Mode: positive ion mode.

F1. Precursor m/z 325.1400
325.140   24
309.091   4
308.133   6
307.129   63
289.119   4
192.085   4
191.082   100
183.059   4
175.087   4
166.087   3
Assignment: [M+H]+ of C15H20N2O6, probably Quinoxalinedione + 2Methyl +, Cc1cc2[nH]c(=O)c(=O)n(CC(O)C(O)C(O)CO)c2cc1C. tR 134 s.
Ranked candidates for C15H20N2O6 [M+H]+: Quinoxalinedione + 2Methyl +, Cc1cc2[nH]c(=O)c(=O)n(CC(O)C(O)C(O)CO)c2cc1C 0.81; none of these 0.19
Peak formulas, by exact mass: 191.082 C10H11N2O2+ (piece *n1c(=O)c(=O)[nH]c2cc(C)c(C)cc21); 289.119 C15H17N2O4+; 307.129 C15H19N2O5+; 325.140 C15H21N2O6+ (precursor)

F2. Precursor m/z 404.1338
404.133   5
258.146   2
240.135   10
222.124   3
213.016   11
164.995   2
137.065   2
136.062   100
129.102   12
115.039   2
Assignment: Likely formula C14H22N5O7P ([M+H]+, ion C14H23N5O7P+). tR 114 s.
Ranked candidates for C14H22N5O7P [M+H]+: CCCCOC1C(OP(=O)(O)O)C(CO)OC1n1cnc2c(N)ncnc21 (in silico) 0.07; B-Factor, CCCCOP(=O)(O)OC1C(CO)OC(n2cnc3c(N)ncnc32)C1O 0.06; CCCCOP(=O)(O)OC1C(O)C(CO)OC1n1cnc2c(N)ncnc21 (in silico) 0.03; none of these 0.84
Peak formulas, by exact mass: 129.102 C6H13N2O+; 136.062 C5H6N5+; 404.133 C14H23N5O7P+ (precursor)

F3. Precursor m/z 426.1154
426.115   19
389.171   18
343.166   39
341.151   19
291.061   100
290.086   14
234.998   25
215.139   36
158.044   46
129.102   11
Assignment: Composition C14H22N5NaO7P+; not identified further. tR 109 s.

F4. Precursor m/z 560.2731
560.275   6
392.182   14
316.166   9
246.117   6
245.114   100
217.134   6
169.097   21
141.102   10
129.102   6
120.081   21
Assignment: Likely CC(N)C(=O)N1CCCC1C(=O)NC(Cc1ccccc1)C(=O)N1CCCC1C(=O)NC(CCC(=O)O)C(=O)O or a close isomer (C27H37N5O8, [M+H]+). tR 142 s.
Ranked candidates for C27H37N5O8 [M+H]+: CC(N)C(=O)N1CCCC1C(=O)NC(Cc1ccccc1)C(=O)N1CCCC1C(=O)NC(CCC(=O)O)C(=O)O 0.77; none of these 0.23
Peak formulas, by exact mass: 120.081 C8H10N+; 129.102 C6H13N2O+; 141.102 C7H13N2O+; 169.097 C8H13N2O2+; 217.134 C13H17N2O+; 245.114 C10H17N2O5+; 316.166 C17H22N3O3+; 392.182 C19H26N3O6+; 560.275 C27H38N5O8+ (precursor)

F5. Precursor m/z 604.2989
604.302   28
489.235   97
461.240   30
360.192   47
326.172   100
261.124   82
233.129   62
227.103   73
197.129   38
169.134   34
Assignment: Likely beta-casochemotide-1, CC(C)C(NC(=O)C1CCCN1C(=O)C(N)Cc1ccc(O)cc1)C(=O)NC(CCC(=O)O)C(=O)N1CCCC1C(=O)O or a close isomer (C29H41N5O9, [M+H]+). tR 136 s.
Ranked candidates for C29H41N5O9 [M+H]+: beta-casochemotide-1, CC(C)C(NC(=O)C1CCCN1C(=O)C(N)Cc1ccc(O)cc1)C(=O)NC(CCC(=O)O)C(=O)N1CCCC1C(=O)O 0.73; none of these 0.27
Peak formulas, by exact mass: 169.134 C9H17N2O+; 197.129 C10H17N2O2+; 227.103 C10H15N2O4+; 233.129 C13H17N2O2+; 261.124 C14H17N2O3+; 326.172 C15H24N3O5+; 360.192 C19H26N3O4+; 461.240 C23H33N4O6+; 489.235 C24H33N4O7+; 604.302 C29H42N5O9+ (precursor)

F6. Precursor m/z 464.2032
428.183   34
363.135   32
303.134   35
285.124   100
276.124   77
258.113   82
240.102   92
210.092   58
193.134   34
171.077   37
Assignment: Likely formula C22H29N3O8 ([M+H]+, ion C22H30N3O8+). tR 140 s.
Peak formulas, by exact mass: 171.077 C7H11N2O3+; 193.134 C11H17N2O+; 210.092 C14H12NO+; 240.102 C15H14NO2+; 258.113 C15H16NO3+; 276.124 C15H18NO4+; 285.124 C16H17N2O3+; 303.134 C16H19N2O4+; 363.135 C21H19N2O4+; 428.183 C22H26N3O6+

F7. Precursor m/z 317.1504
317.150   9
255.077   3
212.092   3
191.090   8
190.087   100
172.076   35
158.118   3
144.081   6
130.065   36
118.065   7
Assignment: Likely formula C17H20N2O4 ([M+H]+, ion C17H21N2O4+). tR 140 s.
Peak formulas, by exact mass: 118.065 C8H8N+; 130.065 C9H8N+; 144.081 C10H10N+; 172.076 C11H10NO+; 190.087 C11H12NO2+; 317.150 C17H21N2O4+ (precursor)

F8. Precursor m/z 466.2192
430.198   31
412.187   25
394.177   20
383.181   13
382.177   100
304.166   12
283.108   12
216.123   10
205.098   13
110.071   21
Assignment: Likely formula C22H31N3O8 ([M+H]+, ion C22H32N3O8+). tR 123 s.
Peak formulas, by exact mass: 110.071 C5H8N3+; 205.098 C11H13N2O2+; 216.123 C10H18NO4+; 304.166 C16H22N3O3+; 382.177 C21H24N3O4+; 394.177 C22H24N3O4+; 412.187 C22H26N3O5+; 430.198 C22H28N3O6+

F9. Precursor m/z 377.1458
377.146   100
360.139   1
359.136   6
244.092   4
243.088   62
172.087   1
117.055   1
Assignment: [M+H]+ of C17H20N4O6, probably Riboflavin, Cc1cc2nc3c(=O)[nH]c(=O)nc-3n(CC(O)C(O)C(O)CO)c2cc1C. tR 136 s.
Ranked candidates for C17H20N4O6 [M+H]+: Riboflavin, Cc1cc2nc3c(=O)[nH]c(=O)nc-3n(CC(O)C(O)C(O)CO)c2cc1C 0.90; none of these 0.10
Peak formulas, by exact mass: 243.088 C12H11N4O2+ (piece *n1c2nc(=O)[nH]c(=O)c-2nc2cc(C)c(C)cc21); 359.136 C17H19N4O5+; 377.146 C17H21N4O6+ (precursor)

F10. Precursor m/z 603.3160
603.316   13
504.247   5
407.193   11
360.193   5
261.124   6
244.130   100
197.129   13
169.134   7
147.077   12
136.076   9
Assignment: Likely CC(C)C(N)C(=O)N1CCCC1C(=O)NC(Cc1ccc(O)cc1)C(=O)N1CCCC1C(=O)NC(CCC(N)=O)C(=O)O or a close isomer (C29H42N6O8, [M+H]+). Likely class: Polypeptides. tR 114 s.
Ranked candidates for C29H42N6O8 [M+H]+: CC(C)C(N)C(=O)N1CCCC1C(=O)NC(Cc1ccc(O)cc1)C(=O)N1CCCC1C(=O)NC(CCC(N)=O)C(=O)O 0.76; none of these 0.24
Peak formulas, by exact mass: 136.076 C8H10NO+; 147.077 C5H11N2O3+; 169.134 C9H17N2O+; 197.129 C10H17N2O2+; 244.130 C10H18N3O4+; 261.124 C14H17N2O3+; 360.193 C19H26N3O4+; 407.193 C19H27N4O6+; 504.247 C24H34N5O7+; 603.316 C29H43N6O8+ (precursor)

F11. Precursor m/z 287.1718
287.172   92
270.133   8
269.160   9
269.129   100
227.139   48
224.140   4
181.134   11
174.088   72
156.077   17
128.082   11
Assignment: Likely formula C12H22N4O4 ([M+H]+, ion C12H23N4O4+). tR 132 s.
Peak formulas, by exact mass: 128.082 C5H10N3O+; 156.077 C6H10N3O2+; 174.088 C6H12N3O3+; 181.134 C10H17N2O+; 224.140 C11H18N3O2+; 227.139 C11H19N2O3+; 269.160 C12H21N4O3+; 287.172 C12H23N4O4+ (precursor)

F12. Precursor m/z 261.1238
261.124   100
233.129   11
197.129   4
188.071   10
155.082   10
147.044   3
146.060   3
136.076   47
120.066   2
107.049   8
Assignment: Likely cyclo(tyrosyl-prolyl), O=C1NC(Cc2ccc(O)cc2)C(=O)N2CCCC12 or a close isomer (C14H16N2O3, [M+H]+). Likely class: Carboxylic acids and derivatives. tR 87 s.
Ranked candidates for C14H16N2O3 [M+H]+: cyclo(tyrosyl-prolyl), O=C1NC(Cc2ccc(O)cc2)C(=O)N2CCCC12 0.82; none of these 0.18
Peak formulas, by exact mass: 107.049 C7H7O+; 120.066 C4H10NO3+; 136.076 C8H10NO+; 146.060 C9H8NO+; 147.044 C9H7O2+; 155.082 C7H11N2O2+; 188.071 C11H10NO2+; 233.129 C13H17N2O2+; 261.124 C14H17N2O3+ (precursor)

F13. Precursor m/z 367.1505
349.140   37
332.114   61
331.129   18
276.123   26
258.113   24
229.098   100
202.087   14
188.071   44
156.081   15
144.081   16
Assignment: Likely 1-beta-D-Glucopyranosyl-L-tryptophan, NC(Cc1cn(C2OC(CO)C(O)C(O)C2O)c2ccccc12)C(=O)O or a close isomer (C17H22N2O7, [M+H]+). tR 52 s.
Ranked candidates for C17H22N2O7 [M+H]+: Tryptophan 2-C-mannoside, NC(Cc1c(C2OC(CO)C(O)C(O)C2O)[nH]c2ccccc12)C(=O)O 0.30; 1-beta-D-Glucopyranosyl-L-tryptophan, NC(Cc1cn(C2OC(CO)C(O)C(O)C2O)c2ccccc12)C(=O)O 0.22; O=C(O)C1Cc2c([nH]c3ccccc23)C(C(O)C(O)C(O)C(O)CO)N1 0.03; none of these 0.45
Peak formulas, by exact mass: 144.081 C10H10N+; 156.081 C11H10N+; 188.071 C11H10NO2+; 202.087 C12H12NO2+; 229.098 C13H13N2O2+; 258.113 C15H16NO3+; 276.123 C15H18NO4+; 331.129 C17H19N2O5+; 332.114 C17H18NO6+; 349.140 C17H21N2O6+

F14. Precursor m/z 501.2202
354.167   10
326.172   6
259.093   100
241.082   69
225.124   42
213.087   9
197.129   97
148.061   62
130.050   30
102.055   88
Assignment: Likely formula C21H32N4O10 ([M+H]+, ion C21H33N4O10+). Likely class: Polypeptides. tR 125 s.
Ranked candidates for C21H32N4O10 [M+H]+: CC(C)CC(NC(=O)C1CCC(=O)N1)C(=O)NC(CCC(=O)O)C(=O)NC(CCC(=O)O)C(=O)O (in silico) 0.08; CCC(C)C(NC(=O)C1CCC(=O)N1)C(=O)NC(CCC(=O)O)C(=O)NC(CCC(=O)O)C(=O)O (in silico) 0.07; none of these 0.85
Peak formulas, by exact mass: 102.055 C4H8NO2+; 130.050 C5H8NO3+; 148.061 C5H10NO4+; 197.129 C10H17N2O2+; 213.087 C9H13N2O4+; 225.124 C11H17N2O3+; 241.082 C10H13N2O5+; 259.093 C10H15N2O6+; 326.172 C15H24N3O5+; 354.167 C16H24N3O6+

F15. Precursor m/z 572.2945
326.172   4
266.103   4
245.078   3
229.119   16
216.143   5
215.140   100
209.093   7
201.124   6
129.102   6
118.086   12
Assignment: Likely formula C25H41N5O10 ([M+H]+, ion C25H42N5O10+). tR 122 s.
Peak formulas, by exact mass: 118.086 C5H12NO2+; 129.102 C6H13N2O+; 201.124 C9H17N2O3+; 209.093 C10H13N2O3+; 215.140 C10H19N2O3+; 229.119 C10H17N2O4+

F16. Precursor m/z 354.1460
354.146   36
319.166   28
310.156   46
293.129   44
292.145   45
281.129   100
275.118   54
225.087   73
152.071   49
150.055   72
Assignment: [M+H]+ of C19H19N3O4; a weak lead is Cc1ncc(CO)c(C2NC(C(=O)O)Cc3c2[nH]c2ccccc32)c1O or something close to it. tR 141 s.
Ranked candidates for C19H19N3O4 [M+H]+: Cc1ncc(CO)c(C2NC(C(=O)O)Cc3c2[nH]c2ccccc32)c1O 0.40; Cc1ncc(CO)c(C=NC(Cc2c[nH]c3ccccc23)C(=O)O)c1O 0.05; O=C(O)C1=CC(=CC=NC(Cc2c[nH]c3ccccc23)C(=O)O)CCN1 0.04; none of these 0.51
Peak formulas, by exact mass: 150.055 C8H8NO2+; 152.071 C8H10NO2+; 225.087 C10H13N2O4+; 275.118 C18H15N2O+; 281.129 C17H17N2O2+; 292.145 C18H18N3O+; 293.129 C18H17N2O2+; 310.156 C18H20N3O2+; 354.146 C19H20N3O4+ (precursor)

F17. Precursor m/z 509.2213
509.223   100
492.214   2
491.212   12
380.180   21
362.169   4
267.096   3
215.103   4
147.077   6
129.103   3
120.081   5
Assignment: Likely formula C21H34N4O9 ([M+Na]+, ion C21H34N4NaO9+). tR 135 s.
Peak formulas, by exact mass: 120.081 C8H10N+; 129.103 C6H13N2O+; 147.077 C5H11N2O3+; 215.103 C9H15N2O4+; 267.096 C10H16N2NaO5+; 380.180 C16H27N3NaO6+; 491.212 C21H32N4NaO8+; 509.223 C21H34N4NaO9+ (precursor)

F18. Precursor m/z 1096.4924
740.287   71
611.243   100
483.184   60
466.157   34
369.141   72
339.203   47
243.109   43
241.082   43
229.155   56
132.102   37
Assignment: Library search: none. No formula scored well. Small ions: 132.102 C6H14NO2+. tR 131 s.

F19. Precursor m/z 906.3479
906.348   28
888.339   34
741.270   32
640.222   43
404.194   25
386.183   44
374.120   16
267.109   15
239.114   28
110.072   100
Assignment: Likely formula C38H51N9O17 ([M+H]+, ion C38H52N9O17+). tR 132 s.
Peak formulas, by exact mass: 110.072 C5H8N3+; 239.114 C10H15N4O3+; 888.339 C38H50N9O16+; 906.348 C38H52N9O17+ (precursor)

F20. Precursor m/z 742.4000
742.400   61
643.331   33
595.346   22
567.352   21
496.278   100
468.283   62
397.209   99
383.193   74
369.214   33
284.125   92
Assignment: [M+H]+ of C33H55N7O12; a weak lead is CCC(C)C(NC(=O)C(CCC(=O)O)NC(=O)CNC(=O)C1CCCN1C(=O)C(N)C(C)C)C(=O)NC(C(=O)NC(CCC(=O)O)C(=O)O)C(C)C or something close to it. tR 144 s.
Ranked candidates for C33H55N7O12 [M+H]+: CCC(C)C(NC(=O)C(CCC(=O)O)NC(=O)CNC(=O)C1CCCN1C(=O)C(N)C(C)C)C(=O)NC(C(=O)NC(CCC(=O)O)C(=O)O)C(C)C 0.53; CC(C)CC(NC(=O)C(CCC(=O)O)NC(=O)CNC(=O)C1CCCN1C(=O)C(N)C(C)C)C(=O)NC(C(=O)NC(CCC(=O)O)C(=O)O)C(C)C (in silico) 0.03; none of these 0.44
Peak formulas, by exact mass: 369.214 C17H29N4O5+; 643.331 C28H47N6O11+; 742.400 C33H56N7O12+ (precursor)

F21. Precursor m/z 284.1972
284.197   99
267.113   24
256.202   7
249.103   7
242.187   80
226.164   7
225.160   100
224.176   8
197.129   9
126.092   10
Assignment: Likely formula C14H25N3O3 ([M+H]+, ion C14H26N3O3+). tR 135 s.
Ranked candidates for C14H25N3O3 [M+H]+: CC(=O)NCCCCC1NC(=O)C(CC(C)C)NC1=O (in silico) 0.13; none of these 0.87
Peak formulas, by exact mass: 126.092 C7H12NO+; 197.129 C10H17N2O2+; 224.176 C12H22N3O+; 225.160 C12H21N2O2+; 242.187 C12H24N3O2+; 256.202 C13H26N3O2+; 284.197 C14H26N3O3+ (precursor)

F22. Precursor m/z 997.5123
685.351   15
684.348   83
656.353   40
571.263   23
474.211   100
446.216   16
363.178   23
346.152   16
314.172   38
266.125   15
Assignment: Likely formula C46H68N12O13 ([M+H]+, ion C46H69N12O13+). tR 140 s.
Ranked candidates for C46H68N12O13 [M+H]+: CC(C)CC(NC(=O)C1CCCN1C(=O)C(CCC(N)=O)NC(=O)C(Cc1cnc[nH]1)NC(=O)C1CCCN1C(=O)C1CCC(=O)N1)C(=O)N1CCCC1C(=O)N1CCCC1C(=O)NC(C(=O)O)C(C)O (in silico) 0.08; CCC(C)C(NC(=O)C1CCCN1C(=O)C(CCC(N)=O)NC(=O)C(Cc1cnc[nH]1)NC(=O)C1CCCN1C(=O)C1CCC(=O)N1)C(=O)N1CCCC1C(=O)N1CCCC1C(=O)NC(C(=O)O)C(C)O (in silico) 0.03; none of these 0.89
Peak formulas, by exact mass: 266.125 C11H16N5O3+

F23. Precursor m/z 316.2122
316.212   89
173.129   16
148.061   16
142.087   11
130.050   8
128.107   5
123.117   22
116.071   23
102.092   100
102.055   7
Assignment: Tentative composition C16H30NO5+. tR 107 s.
Ranked candidates for C16H29NO5 [M+H]+: CC1(C)CC(OC(=O)CCCC(=O)O)CC(C)(C)N1CCO (in silico) 0.12; none of these 0.88
Peak formulas, by exact mass: 102.055 C4H8NO2+; 102.092 C5H12NO+; 116.071 C5H10NO2+; 123.117 C9H15+; 128.107 C7H14NO+; 130.050 C5H8NO3+; 142.087 C7H12NO2+; 148.061 C5H10NO4+; 316.212 C16H30NO5+ (precursor)

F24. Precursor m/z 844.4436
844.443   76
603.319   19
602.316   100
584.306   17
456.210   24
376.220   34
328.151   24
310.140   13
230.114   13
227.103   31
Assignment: Tentative composition C36H62N9O14+. tR 113 s.

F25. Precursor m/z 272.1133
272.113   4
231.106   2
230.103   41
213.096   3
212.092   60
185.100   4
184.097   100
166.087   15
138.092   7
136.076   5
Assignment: Likely formula C12H17NO6 ([M+H]+, ion C12H18NO6+). tR 139 s.
Peak formulas, by exact mass: 136.076 C8H10NO+; 138.092 C8H12NO+; 166.087 C9H12NO2+; 184.097 C9H14NO3+; 212.092 C10H14NO4+; 230.103 C10H16NO5+; 272.113 C12H18NO6+ (precursor)

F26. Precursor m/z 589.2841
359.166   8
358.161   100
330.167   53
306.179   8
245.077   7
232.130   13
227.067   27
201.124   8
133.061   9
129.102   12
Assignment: Tentative composition C24H41N6O11+. tR 137 s.
Peak formulas, by exact mass: 129.102 C6H13N2O+; 133.061 C4H9N2O3+; 201.124 C9H17N2O3+; 232.130 C9H18N3O4+; 330.167 C14H24N3O6+; 358.161 C15H24N3O7+

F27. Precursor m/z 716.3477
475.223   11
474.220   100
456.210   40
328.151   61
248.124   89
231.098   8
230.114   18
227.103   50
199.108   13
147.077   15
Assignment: Tentative composition C30H50N7O13+. tR 129 s.
Peak formulas, by exact mass: 147.077 C5H11N2O3+; 199.108 C9H15N2O3+

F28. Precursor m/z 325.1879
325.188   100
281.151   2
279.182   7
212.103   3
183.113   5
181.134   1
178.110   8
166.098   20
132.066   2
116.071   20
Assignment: Tentative composition C15H25N4O4+. The call may need more than this one scan. tR 122 s.
Peak formulas, by exact mass: 116.071 C5H10NO2+; 132.066 C5H10NO3+; 166.098 C8H12N3O+; 178.110 C10H14N2O+•; 181.134 C10H17N2O+; 183.113 C9H15N2O2+; 212.103 C9H14N3O3+; 279.182 C14H23N4O2+; 281.151 C14H21N2O4+; 325.188 C15H25N4O4+ (precursor)

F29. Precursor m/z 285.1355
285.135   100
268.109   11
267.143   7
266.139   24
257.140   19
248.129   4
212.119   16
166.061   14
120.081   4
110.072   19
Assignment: Tentative composition C15H17N4O2+. tR 53 s.
Ranked candidates for C15H16N4O2 [M+H]+: CYCLO(-HIS-PHE), O=C1NC(Cc2cnc[nH]2)C(=O)NC1Cc1ccccc1 0.34; none of these 0.66
Peak formulas, by exact mass: 110.072 C5H8N3+; 120.081 C8H10N+; 166.061 C7H8N3O2+; 212.119 C13H14N3+; 257.140 C14H17N4O+; 268.109 C15H14N3O2+; 285.135 C15H17N4O2+ (precursor)

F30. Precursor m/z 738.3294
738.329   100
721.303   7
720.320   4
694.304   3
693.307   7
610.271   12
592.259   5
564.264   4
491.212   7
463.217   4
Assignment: Likely formula C30H49N7O13 ([M+Na]+, ion C30H49N7NaO13+). tR 128 s.
Peak formulas, by exact mass: 693.307 C29H46N6NaO12+; 720.320 C30H47N7NaO12+; 721.303 C30H46N6NaO13+; 738.329 C30H49N7NaO13+ (precursor)

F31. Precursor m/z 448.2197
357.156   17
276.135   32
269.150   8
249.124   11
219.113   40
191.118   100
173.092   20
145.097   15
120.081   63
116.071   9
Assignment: Tentative composition C21H30N5O6+. tR 101 s.
Peak formulas, by exact mass: 116.071 C5H10NO2+; 120.081 C8H10N+; 145.097 C6H13N2O2+; 173.092 C7H13N2O3+; 191.118 C11H15N2O+; 219.113 C12H15N2O2+; 249.124 C13H17N2O3+; 269.150 C13H21N2O4+; 276.135 C14H18N3O3+; 357.156 C18H21N4O4+

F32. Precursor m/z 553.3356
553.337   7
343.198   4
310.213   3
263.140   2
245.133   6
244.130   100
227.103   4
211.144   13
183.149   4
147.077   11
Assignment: [M+H]+ of C26H44N6O7; a weak lead is CC(C)CC(N)C(=O)N1CCCC1C(=O)NC(C(=O)N1CCCC1C(=O)NC(CCC(N)=O)C(=O)O)C(C)C or something close to it. tR 133 s.
Ranked candidates for C26H44N6O7 [M+H]+: CC(C)CC(N)C(=O)N1CCCC1C(=O)NC(C(=O)N1CCCC1C(=O)NC(CCC(N)=O)C(=O)O)C(C)C 0.54; CCC(C)C(N)C(=O)N1CCCC1C(=O)NC(C(=O)N1CCCC1C(=O)NC(CCC(N)=O)C(=O)O)C(C)C (in silico) 0.07; none of these 0.39
Peak formulas, by exact mass: 147.077 C5H11N2O3+; 183.149 C10H19N2O+; 211.144 C11H19N2O2+; 244.130 C10H18N3O4+; 343.198 C15H27N4O5+; 553.337 C26H45N6O7+ (precursor)

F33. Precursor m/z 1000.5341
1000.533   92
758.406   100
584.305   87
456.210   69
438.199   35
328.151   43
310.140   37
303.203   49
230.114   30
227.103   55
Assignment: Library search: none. No formula scored well. tR 144 s.

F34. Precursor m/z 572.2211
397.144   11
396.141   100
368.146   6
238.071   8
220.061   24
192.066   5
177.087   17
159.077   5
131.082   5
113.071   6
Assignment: [M+H]+ of C23H33N5O12; a weak lead is Rhodochelin, CC(OC(=O)C(N)CCCN(O)C=O)C(NC(=O)c1cccc(O)c1O)C(=O)NC(CCCN(O)C=O)C(=O)O or something close to it. tR 103 s.
Ranked candidates for C23H33N5O12 [M+H]+: Rhodochelin, CC(OC(=O)C(N)CCCN(O)C=O)C(NC(=O)c1cccc(O)c1O)C(=O)NC(CCCN(O)C=O)C(=O)O 0.40; none of these 0.60
Peak formulas, by exact mass: 113.071 C5H9N2O+; 131.082 C5H11N2O2+; 159.077 C6H11N2O3+; 177.087 C6H13N2O4+; 192.066 C10H10NO3+; 368.146 C16H22N3O7+; 396.141 C17H22N3O8+

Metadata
Sample origin: Streptomyces sp.
Mass spectrometer: Q Exactive
Study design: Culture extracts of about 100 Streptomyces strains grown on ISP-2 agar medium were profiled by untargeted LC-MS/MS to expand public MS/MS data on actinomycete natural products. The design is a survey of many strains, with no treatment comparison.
Medium: ISP-2 agar
Method: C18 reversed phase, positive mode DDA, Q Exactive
Extract: methanol
Time: 14 days
Material: culture extract
Data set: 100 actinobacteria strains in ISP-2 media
